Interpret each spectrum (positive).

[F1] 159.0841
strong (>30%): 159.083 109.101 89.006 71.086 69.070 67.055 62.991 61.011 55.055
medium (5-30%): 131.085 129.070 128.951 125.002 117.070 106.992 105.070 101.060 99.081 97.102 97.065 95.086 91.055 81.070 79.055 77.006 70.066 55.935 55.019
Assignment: Fragments with one fitting formula: 109.101 C8H13+, 99.081 C6H11O+, 97.102 C7H13+, 97.065 C6H9O+, 95.086 C7H11+, 81.070 C6H9+, 71.086 C5H11+, 69.070 C5H9+, 67.055 C5H7+, 55.055 C4H7+, 55.019 C3H3O+. No formula scored well. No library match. Retention time: 2.3 min.

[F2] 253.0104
strong (>30%): 253.010 [C10H9N2O2S2+ (precursor)] 177.012 [C8H5N2OS+ loss of C2H4OS]
medium (5-30%): 235.983 [C10H6NO2S2+ loss of NH3] 225.015 [C9H9N2OS2+ loss of CO] 207.988 [C9H6NOS2+ loss of CH3NO] 178.015 69.070 59.050
weak (<5%): 164.016 [C8H6NOS+ loss of C2H3NOS] 58.996 [C2H3S+]
Assignment: Tentatively Oc1ccc2nc(C3=NC(O)CS3)sc2c1 (C10H8N2O2S2, [M+H]+). Likely class: Benzothiazoles. (p = 0.60). Retention time: 2.3 min.
Chance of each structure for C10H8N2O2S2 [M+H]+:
- Oc1ccc2nc(C3=NC(O)CS3)sc2c1 60%
- Oc1cccc2sc(C3=NC(O)CS3)nc12 (in silico) 3%
- something else 37%

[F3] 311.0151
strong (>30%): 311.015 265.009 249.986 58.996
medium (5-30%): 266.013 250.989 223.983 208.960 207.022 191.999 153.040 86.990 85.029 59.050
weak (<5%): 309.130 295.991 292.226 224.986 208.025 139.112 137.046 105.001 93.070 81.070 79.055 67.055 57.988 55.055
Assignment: Ion formula C12H11N2O4S2+; adduct and structure open. A better scan would help confirm this. Retention time: 2.4 min.

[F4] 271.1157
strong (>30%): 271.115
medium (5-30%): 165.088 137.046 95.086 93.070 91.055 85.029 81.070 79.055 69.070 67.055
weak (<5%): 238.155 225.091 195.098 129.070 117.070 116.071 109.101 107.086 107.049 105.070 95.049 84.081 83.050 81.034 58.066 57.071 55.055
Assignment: Fragments with one fitting formula: 129.070 C10H9+, 117.070 C9H9+, 116.071 C5H10NO2+, 109.101 C8H13+, 107.086 C8H11+, 105.070 C8H9+, 95.086 C7H11+, 95.049 C6H7O+, 93.070 C7H9+, 91.055 C7H7+, 85.029 C4H5O2+, 84.081 C5H10N+, 83.050 C5H7O+, 81.070 C6H9+, 81.034 C5H5O+, 79.055 C6H7+, 69.070 C5H9+, 67.055 C5H7+, 58.066 C3H8N+, 57.071 C4H9+, 55.055 C4H7+. No formula scored well. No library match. Retention time: 2.3 min.

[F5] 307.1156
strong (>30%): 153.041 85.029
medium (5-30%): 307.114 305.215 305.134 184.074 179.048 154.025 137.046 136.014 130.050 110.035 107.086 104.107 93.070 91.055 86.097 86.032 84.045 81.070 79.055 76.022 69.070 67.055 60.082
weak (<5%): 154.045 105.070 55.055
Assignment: Fragments with one fitting formula: 130.050 C5H8NO3+, 110.035 C4H4N3O+, 107.086 C8H11+, 104.107 C5H14NO+, 93.070 C7H9+, 91.055 C7H7+, 86.097 C5H12N+, 85.029 C4H5O2+, 84.045 C4H6NO+, 81.070 C6H9+, 79.055 C6H7+, 69.070 C5H9+, 67.055 C5H7+, 60.082 C3H10N+. No formula scored well. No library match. Retention time: 2.3 min.

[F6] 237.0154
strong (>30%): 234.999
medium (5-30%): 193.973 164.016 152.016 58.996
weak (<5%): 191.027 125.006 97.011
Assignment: Tentative composition C10H9N2OS2+. The call may need more than this one scan. Retention time: 2.4 min.

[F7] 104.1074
strong (>30%): 104.107 [C5H14NO+ (precursor)]
medium (5-30%): 87.044 60.081 [C3H10N+ loss of C2H4O] 58.066 [C3H8N+ loss of C2H6O]
weak (<5%): 102.092 102.055 95.050 87.068 86.060 86.032 85.029 79.055 79.018 77.039 70.013 69.034 61.040 60.045 [C2H6NO+ loss of C3H8] 57.034 56.965 56.050 53.039 [C4H5+ loss of CH9NO]
Assignment: Tentative composition C5H14NO+. (p = 0.83). Retention time: 2.4 min.

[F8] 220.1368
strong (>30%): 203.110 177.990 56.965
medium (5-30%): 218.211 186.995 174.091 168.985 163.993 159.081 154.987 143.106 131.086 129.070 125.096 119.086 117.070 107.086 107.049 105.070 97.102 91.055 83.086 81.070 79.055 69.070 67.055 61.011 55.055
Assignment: Tentative composition C10H22NO2S+. The call may need more than this one scan. Some main peaks are unassigned, so the spectrum may be mixed. Retention time: 2.3 min.

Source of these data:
Sample origin: Mus musculus
Instrument: Q Exactive
Run details: material: heart slices; method: C8 column, positive mode, Q Exactive; latitude and longitude as deposited: 35.19 N, 97.44 W; treatment: vehicle; extract: methanol-water (1:1)
Title: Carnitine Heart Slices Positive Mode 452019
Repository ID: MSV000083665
